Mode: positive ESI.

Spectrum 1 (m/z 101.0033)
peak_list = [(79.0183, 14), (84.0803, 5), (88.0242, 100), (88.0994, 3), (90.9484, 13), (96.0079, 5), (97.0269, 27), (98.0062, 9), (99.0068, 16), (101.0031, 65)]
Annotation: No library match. No formula scored well. Observed at 5.4 min.

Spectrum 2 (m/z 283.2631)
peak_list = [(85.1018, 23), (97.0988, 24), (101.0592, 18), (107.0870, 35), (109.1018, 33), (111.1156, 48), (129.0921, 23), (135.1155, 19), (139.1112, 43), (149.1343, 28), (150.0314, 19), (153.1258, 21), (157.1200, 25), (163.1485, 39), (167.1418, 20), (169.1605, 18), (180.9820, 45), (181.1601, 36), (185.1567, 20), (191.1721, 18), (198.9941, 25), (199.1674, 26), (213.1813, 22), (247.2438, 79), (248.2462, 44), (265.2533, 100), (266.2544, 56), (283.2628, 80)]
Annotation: The ion is C18H35O2+. Much of the strong signal is not assigned to this ion. Observed at 5.5 min.

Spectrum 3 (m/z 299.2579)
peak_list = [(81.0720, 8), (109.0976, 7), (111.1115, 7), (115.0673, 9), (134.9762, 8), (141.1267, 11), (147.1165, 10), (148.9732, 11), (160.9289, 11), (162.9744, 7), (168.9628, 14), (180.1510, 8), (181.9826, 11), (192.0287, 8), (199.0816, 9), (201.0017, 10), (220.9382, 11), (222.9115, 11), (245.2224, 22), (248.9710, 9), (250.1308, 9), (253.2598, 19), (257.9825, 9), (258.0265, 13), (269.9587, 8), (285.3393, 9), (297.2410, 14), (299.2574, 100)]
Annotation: Best ion formula, uncertain: C18H35O3+. Observed at 5.8 min.

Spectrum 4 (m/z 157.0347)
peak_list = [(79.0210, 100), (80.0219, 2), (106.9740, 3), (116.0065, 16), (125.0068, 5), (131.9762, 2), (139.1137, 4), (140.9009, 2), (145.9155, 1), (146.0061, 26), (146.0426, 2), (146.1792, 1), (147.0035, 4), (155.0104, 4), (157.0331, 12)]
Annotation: Best ion formula, uncertain: C4H13O2S2+. Estimated probability 0.89. Observed at 6.4 min.
Peak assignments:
- m/z 79.0210 C2H7OS+ (C2H6OS lost)
- m/z 157.0331 C4H13O2S2+ (precursor)

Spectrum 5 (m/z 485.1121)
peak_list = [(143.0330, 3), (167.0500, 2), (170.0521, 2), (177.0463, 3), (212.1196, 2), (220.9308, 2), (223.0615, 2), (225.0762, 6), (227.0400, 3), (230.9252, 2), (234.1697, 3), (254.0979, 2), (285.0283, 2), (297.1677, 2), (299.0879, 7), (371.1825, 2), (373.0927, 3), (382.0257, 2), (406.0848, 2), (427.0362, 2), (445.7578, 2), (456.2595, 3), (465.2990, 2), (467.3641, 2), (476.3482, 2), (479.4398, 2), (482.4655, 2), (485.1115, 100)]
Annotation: Best ion formula, uncertain: C23H21F3N2NaO3S+. This ion alone may not settle the call. Observed at 6.6 min.

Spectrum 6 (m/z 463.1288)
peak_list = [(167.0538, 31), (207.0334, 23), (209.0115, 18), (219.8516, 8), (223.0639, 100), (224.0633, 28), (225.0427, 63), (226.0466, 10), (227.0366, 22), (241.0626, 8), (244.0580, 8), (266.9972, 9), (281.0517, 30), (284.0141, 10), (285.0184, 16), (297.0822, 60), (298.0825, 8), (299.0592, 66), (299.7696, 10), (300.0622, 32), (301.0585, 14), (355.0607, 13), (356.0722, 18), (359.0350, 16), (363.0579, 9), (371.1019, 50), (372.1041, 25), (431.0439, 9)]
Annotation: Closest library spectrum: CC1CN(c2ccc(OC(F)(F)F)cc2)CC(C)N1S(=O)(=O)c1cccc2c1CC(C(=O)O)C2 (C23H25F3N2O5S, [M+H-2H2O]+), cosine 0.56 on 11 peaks; too weak to name it. No formula scored well. Observed at 6.6 min.

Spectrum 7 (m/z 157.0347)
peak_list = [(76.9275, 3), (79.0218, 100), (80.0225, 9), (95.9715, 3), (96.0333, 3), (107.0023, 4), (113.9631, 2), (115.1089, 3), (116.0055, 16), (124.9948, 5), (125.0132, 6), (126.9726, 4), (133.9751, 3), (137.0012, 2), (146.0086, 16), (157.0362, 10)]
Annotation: Best ion formula, uncertain: C4H13O2S2+. This spectrum alone may not be enough to confirm it. Estimated probability 0.74. Observed at 6.8 min.
Peak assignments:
- m/z 79.0218 C2H7OS+ (C2H6OS lost)
- m/z 157.0362 C4H13O2S2+ (precursor)

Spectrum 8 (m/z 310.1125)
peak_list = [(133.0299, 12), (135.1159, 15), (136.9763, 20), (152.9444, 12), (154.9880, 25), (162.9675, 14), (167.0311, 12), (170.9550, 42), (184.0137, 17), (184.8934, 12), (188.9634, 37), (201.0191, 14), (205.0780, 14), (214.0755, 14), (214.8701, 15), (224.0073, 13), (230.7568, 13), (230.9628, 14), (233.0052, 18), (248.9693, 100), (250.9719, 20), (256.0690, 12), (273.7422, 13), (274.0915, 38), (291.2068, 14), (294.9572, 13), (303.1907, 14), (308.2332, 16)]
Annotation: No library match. No formula scored well. Mass differences fit 2 H2O to 274.0915. Observed at 6.8 min.

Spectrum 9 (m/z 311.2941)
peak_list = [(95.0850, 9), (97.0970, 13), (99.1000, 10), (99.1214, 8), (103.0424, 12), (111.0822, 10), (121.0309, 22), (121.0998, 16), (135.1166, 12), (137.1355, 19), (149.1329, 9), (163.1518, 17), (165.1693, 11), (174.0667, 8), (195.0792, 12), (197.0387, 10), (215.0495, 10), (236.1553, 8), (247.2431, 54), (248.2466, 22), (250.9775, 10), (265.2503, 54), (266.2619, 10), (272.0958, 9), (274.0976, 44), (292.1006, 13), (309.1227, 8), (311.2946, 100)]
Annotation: Tentatively the lipid FA 18:1 ethyl ester (C20H38O2, [M+H]+). Observed at 7.8 min.

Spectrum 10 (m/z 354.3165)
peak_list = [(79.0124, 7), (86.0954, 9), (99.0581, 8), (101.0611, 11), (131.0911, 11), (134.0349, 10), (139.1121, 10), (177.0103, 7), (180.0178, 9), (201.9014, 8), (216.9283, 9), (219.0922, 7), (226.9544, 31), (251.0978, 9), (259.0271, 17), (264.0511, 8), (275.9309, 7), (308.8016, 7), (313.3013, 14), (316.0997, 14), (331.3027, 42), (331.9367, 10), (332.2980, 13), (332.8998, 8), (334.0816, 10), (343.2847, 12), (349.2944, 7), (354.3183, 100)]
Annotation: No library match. No formula scored well. By mass alone: 139.1121 C9H15O+, 86.0954 C5H12N+. Possible markers: 86.0954 (leucine or isoleucine immonium). Observed at 7.9 min.

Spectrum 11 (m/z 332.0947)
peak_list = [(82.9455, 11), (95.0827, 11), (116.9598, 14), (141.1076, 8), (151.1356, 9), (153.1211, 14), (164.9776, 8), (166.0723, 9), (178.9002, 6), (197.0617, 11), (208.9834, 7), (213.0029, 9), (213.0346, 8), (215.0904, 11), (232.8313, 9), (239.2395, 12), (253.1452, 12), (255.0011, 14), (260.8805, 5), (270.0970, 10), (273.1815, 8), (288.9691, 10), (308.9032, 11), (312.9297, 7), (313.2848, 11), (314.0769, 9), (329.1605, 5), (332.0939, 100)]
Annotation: Best ion formula, uncertain: C11H19NNaO9+. This scan alone may not settle the call. Observed at 8.0 min.

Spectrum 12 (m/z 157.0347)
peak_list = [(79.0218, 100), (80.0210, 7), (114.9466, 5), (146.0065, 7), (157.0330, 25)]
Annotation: Best ion formula, uncertain: C4H13O2S2+. Estimated probability 0.89. Observed at 9.1 min.
Peak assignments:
- m/z 79.0218 C2H7OS+ (C2H6OS lost)
- m/z 157.0330 C4H13O2S2+ (precursor)

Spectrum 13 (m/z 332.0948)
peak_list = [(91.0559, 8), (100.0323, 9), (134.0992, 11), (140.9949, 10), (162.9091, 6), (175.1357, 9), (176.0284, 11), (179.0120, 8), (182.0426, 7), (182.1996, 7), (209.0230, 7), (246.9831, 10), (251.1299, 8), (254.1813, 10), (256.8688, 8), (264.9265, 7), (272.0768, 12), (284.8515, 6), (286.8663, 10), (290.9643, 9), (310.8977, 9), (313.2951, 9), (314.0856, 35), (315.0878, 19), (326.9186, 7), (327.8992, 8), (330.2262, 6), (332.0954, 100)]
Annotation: Best ion formula, uncertain: C11H19NNaO9+. This spectrum alone may not be enough to confirm it. Observed at 9.1 min.

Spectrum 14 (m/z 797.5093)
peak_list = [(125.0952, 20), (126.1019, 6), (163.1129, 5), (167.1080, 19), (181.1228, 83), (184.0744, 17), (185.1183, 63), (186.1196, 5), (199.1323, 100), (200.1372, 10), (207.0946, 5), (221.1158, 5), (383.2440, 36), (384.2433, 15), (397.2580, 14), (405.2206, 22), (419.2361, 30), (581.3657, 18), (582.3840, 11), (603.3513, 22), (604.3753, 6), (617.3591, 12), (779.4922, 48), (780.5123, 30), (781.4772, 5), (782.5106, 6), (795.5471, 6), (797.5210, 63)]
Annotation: Best ion formula, uncertain: C43H73O13+. Estimated probability 0.61. Observed at 9.9 min.
Peak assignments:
- m/z 125.0952 C8H13O+
- m/z 181.1228 C11H17O2+
- m/z 199.1323 C11H19O3+
- m/z 221.1158 C13H17O3+
- m/z 383.2440 C21H35O6+
- m/z 384.2433 C28H32O+•
- m/z 397.2580 C22H37O6+
- m/z 405.2206 C30H29O+
- m/z 419.2361 C31H31O+
- m/z 581.3657 C32H53O9+
- m/z 779.4922 C43H71O12+ (H2O lost)
Ranked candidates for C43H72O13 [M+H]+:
- 0.18 CCC(O)CC1CCC(C(C)C(=O)OC(CC)CC2CCC(C(C)C(=O)OC(C)CC3CCC(C(C)C(=O)OC(CC)CC4CCC(C(C)C(=O)O)O4)O3)O2)O1
- 0.82 something else

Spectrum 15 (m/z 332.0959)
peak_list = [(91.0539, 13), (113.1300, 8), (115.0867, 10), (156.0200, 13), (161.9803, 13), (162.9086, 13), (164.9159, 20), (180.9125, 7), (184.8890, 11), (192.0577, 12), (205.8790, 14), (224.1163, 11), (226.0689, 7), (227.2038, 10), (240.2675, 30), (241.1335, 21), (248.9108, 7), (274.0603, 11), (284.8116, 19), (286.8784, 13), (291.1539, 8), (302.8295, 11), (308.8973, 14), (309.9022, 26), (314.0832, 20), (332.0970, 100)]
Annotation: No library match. No formula scored well. Mass differences fit H2O to 314.0832. By mass alone: 115.0867 C5H11N2O+, 91.0539 C7H7+. Possible markers: 91.0539 (benzyl or tropylium). Observed at 10.3 min.

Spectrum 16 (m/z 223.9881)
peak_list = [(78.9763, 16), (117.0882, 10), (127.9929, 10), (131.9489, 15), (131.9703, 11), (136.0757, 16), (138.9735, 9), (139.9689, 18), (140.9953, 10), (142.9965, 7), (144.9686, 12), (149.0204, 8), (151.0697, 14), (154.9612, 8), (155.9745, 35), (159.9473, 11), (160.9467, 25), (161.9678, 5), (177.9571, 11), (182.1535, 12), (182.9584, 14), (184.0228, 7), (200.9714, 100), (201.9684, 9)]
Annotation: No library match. No formula scored well. Observed at 11.5 min.

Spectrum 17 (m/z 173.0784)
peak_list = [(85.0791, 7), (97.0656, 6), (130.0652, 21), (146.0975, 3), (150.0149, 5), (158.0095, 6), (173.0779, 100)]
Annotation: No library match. No formula scored well. Observed at 12.1 min.

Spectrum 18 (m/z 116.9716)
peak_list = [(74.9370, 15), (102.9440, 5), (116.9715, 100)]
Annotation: Reads as inorganic or metal-containing ion. Estimated probability 0.80. Observed at 13.1 min.

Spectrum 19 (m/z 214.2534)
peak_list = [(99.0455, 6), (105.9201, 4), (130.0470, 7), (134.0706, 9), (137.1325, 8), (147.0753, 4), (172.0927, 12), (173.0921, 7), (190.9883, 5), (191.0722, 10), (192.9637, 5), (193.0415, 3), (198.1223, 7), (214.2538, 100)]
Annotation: The ion is C14H32N+. This scan alone may not settle the call. Observed at 13.4 min.

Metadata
Acquired on: maXis
Run details: run type: blank
Dataset: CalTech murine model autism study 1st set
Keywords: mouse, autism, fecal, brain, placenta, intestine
